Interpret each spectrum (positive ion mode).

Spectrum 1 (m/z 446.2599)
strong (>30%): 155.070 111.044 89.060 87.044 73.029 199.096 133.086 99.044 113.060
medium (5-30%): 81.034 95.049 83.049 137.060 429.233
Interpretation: Likely formula C18H36O11 ([M+NH4]+, ion C18H40NO11+). Likely class: Organooxygen compounds. This scan alone may not settle the call. Confidence 0.92. Retention 1.9 min.
Annotated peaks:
  73.029 C3H5O2+
  81.034 C5H5O+
  83.049 C5H7O+
  87.044 C4H7O2+
  89.060 C4H9O2+
  95.049 C6H7O+
  99.044 C5H7O2+
  111.044 C6H7O2+
  113.060 C6H9O2+
  133.086 C6H13O3+
  137.060 C8H9O2+
  155.070 C8H11O3+
  199.096 C10H15O4+
  429.233 C18H37O11+

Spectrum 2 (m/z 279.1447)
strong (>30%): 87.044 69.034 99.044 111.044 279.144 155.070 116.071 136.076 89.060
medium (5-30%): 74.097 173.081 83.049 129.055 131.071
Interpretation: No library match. Candidate ion formulas, none certain: C13H19N4O3+ 0.09. Low-mass fragments fit 173.081 C8H13O4+, 136.076 C8H10NO+, 131.071 C6H11O3+, 129.055 C6H9O3+, 116.071 C5H10NO2+, 99.044 C5H7O2+, 89.060 C4H9O2+, 87.044 C4H7O2+, 83.049 C5H7O+, 74.097 C4H12N+, 69.034 C4H5O+. Often a marker: 136.076 (tyrosine immonium), 89.060 (polyethylene glycol unit); isomers are possible. Retention 0.5 min.

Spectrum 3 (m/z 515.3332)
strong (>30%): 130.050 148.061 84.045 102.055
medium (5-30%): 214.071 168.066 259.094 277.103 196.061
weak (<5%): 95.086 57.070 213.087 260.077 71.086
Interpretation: Tentatively CCCCCCCCCCCCCCCC(=O)NC(CCC(=O)NC(CCC(=O)O)C(=O)O)C(=O)O or a related isomer (C26H46N2O8, [M+H]+). Confidence 0.52. Retention 5.3 min.
Candidates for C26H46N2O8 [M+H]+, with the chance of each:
  CCCCCCCCCCCCCCCC(=O)NC(CCC(=O)NC(CCC(=O)O)C(=O)O)C(=O)O: 0.52
  not listed: 0.48
Annotated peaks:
  57.070 C4H9+
  84.045 C4H6NO+
  95.086 C7H11+
  102.055 C4H8NO2+
  130.050 C5H8NO3+
  148.061 C5H10NO4+
  168.066 C8H10NO3+
  196.061 C9H10NO4+
  214.071 C9H12NO5+
  259.094 C10H15N2O6+
  277.103 C10H17N2O7+

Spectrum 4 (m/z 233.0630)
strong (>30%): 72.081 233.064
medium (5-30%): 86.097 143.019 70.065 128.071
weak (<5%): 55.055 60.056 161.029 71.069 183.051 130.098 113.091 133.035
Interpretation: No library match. No confident formula. Low-mass fragments fit 128.071 C6H10NO2+, 70.065 C4H8N+. Retention 0.3 min.

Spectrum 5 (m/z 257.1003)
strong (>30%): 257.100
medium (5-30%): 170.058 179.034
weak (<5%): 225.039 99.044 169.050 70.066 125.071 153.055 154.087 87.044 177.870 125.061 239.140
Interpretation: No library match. No confident formula. Low-mass fragments fit 154.087 C8H12NO2+, 153.055 C8H9O3+, 125.071 C6H9N2O+, 99.044 C5H7O2+, 87.044 C4H7O2+, 70.066 C4H8N+. Retention 0.4 min.

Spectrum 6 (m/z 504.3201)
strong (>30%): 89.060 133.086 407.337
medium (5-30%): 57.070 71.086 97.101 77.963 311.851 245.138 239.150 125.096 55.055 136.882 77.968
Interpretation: Tentatively C12-alkyl-5-ethoxy-sulfate, CCCCCCCCCCCCOCCOCCOCCOCCOCCOS(=O)(=O)O or a related isomer (C22H46O9S, [M+NH4]+). Likely class: Organic sulfuric acids and derivatives. Confidence 0.67. Retention 5.3 min.
Candidates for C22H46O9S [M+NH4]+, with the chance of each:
  C12-alkyl-5-ethoxy-sulfate, CCCCCCCCCCCCOCCOCCOCCOCCOCCOS(=O)(=O)O: 0.67
  not listed: 0.33
Annotated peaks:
  55.055 C4H7+
  57.070 C4H9+
  71.086 C5H11+
  89.060 C4H9O2+
  97.101 C7H13+
  125.096 C8H13O+
  133.086 C6H13O3+
  239.150 C10H23O6+
  245.138 C12H21O5+
  407.337 C22H47O6+

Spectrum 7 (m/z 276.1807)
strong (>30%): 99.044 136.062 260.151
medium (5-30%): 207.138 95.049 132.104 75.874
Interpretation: Ion formula C13H26NO5+; adduct and structure open. This scan alone may not settle the call. Retention 2.2 min.

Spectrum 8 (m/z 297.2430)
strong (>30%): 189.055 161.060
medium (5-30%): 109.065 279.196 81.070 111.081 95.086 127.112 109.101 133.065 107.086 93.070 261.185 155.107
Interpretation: Ion formula C18H33O3+; adduct and structure open. Confidence 1.00. Retention 4.5 min.
Annotated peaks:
  81.070 C6H9+
  93.070 C7H9+
  95.086 C7H11+
  107.086 C8H11+
  109.065 C7H9O+
  109.101 C8H13+
  111.081 C7H11O+
  127.112 C8H15O+
  133.065 C9H9O+
  155.107 C9H15O2+

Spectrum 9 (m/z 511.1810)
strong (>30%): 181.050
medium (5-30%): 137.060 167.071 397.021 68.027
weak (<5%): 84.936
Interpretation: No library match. Candidate ion formulas, none certain: C24H31O12+ 0.62. If right, neutral C24H30O12, [M+H]+. Assuming C24H31O12+: fragment formulas: 181.050 C9H9O4+, 167.071 C9H11O3+, 137.060 C8H9O2+. Retention 2.9 min.

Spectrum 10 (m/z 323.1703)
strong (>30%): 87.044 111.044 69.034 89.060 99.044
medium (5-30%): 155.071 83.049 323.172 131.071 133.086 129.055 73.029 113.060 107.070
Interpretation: Tentative composition C14H27O8+. This spectrum alone may not be enough to confirm it. Confidence 0.74. Retention 1.1 min.
Candidates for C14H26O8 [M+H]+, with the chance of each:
  bis[2-(2-hydroxyethoxy)ethyl] hexanedioate, O=C(CCCCC(=O)OCCOCCO)OCCOCCO: 0.39
  not listed: 0.61
Annotated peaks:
  69.034 C4H5O+
  73.029 C3H5O2+
  83.049 C5H7O+
  87.044 C4H7O2+
  89.060 C4H9O2+
  99.044 C5H7O2+
  107.070 C4H11O3+
  111.044 C6H7O2+
  113.060 C6H9O2+
  129.055 C6H9O3+
  131.071 C6H11O3+
  133.086 C6H13O3+
  155.071 C8H11O3+
  323.172 C14H27O8+ (precursor)

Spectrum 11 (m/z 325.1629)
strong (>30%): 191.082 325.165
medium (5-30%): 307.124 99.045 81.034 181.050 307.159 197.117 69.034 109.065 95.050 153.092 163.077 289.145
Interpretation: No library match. No confident formula. Low-mass fragments fit 109.065 C7H9O+, 99.045 C5H7O2+, 95.050 C6H7O+, 81.034 C5H5O+, 69.034 C4H5O+. Retention 2.3 min.

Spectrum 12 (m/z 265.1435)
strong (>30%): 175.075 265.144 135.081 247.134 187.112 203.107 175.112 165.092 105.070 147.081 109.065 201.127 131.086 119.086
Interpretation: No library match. No confident formula. Precursor loses H2O to 247.134, CH2O2 + H2O to 201.127, C6H10O4 to 119.086. Low-mass fragments fit 165.092 C10H13O2+, 135.081 C9H11O+, 131.086 C10H11+, 119.086 C9H11+, 109.065 C7H9O+, 105.070 C8H9+. Retention 1.5 min.

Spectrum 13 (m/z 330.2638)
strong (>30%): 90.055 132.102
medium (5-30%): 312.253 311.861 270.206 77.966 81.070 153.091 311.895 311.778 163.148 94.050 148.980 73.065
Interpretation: Likely formula C18H35NO4 ([M+H]+, ion C18H36NO4+). Confidence 0.80. Retention 5.1 min.
Annotated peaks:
  73.065 C4H9O+
  81.070 C6H9+
  90.055 C3H8NO2+
  94.050 C2H8NO3+
  132.102 C6H14NO2+
  153.091 C9H13O2+
  163.148 C12H19+
  270.206 C15H28NO3+

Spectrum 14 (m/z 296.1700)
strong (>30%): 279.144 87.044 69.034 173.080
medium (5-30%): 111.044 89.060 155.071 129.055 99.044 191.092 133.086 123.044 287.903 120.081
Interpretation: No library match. Candidate ion formulas, none certain: C12H26NO7+ 0.71. If right, neutral C12H22O7, [M+NH4]+. Assuming C12H26NO7+: fragments: 279.144 C12H23O7+, 191.092 C8H15O5+, 155.071 C8H11O3+, 133.086 C6H13O3+, 129.055 C6H9O3+, 123.044 C7H7O2+, 111.044 C6H7O2+, 99.044 C5H7O2+, 89.060 C4H9O2+, 87.044 C4H7O2+, 69.034 C4H5O+. Precursor loses NH3 to 279.144. Retention 0.5 min.

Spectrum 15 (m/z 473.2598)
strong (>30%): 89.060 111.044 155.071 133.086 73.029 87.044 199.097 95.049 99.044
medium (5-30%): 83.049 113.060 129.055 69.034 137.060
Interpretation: Tentative composition C20H41O12+. Likely class: Organooxygen compounds. Confidence 0.81. Retention 2.0 min.
Annotated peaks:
  69.034 C4H5O+
  73.029 C3H5O2+
  83.049 C5H7O+
  87.044 C4H7O2+
  89.060 C4H9O2+
  95.049 C6H7O+
  99.044 C5H7O2+
  111.044 C6H7O2+
  113.060 C6H9O2+
  129.055 C6H9O3+
  133.086 C6H13O3+
  137.060 C8H9O2+
  155.071 C8H11O3+
  199.097 C10H15O4+

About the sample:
Species: Homo sapiens
Instrument: Q Exactive
Study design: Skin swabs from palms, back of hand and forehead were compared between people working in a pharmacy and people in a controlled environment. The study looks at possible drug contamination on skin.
Material: skin swab
Study: Pharm vs Control Skin study
Keywords: Skin, Metabolomics, Drugs
Repository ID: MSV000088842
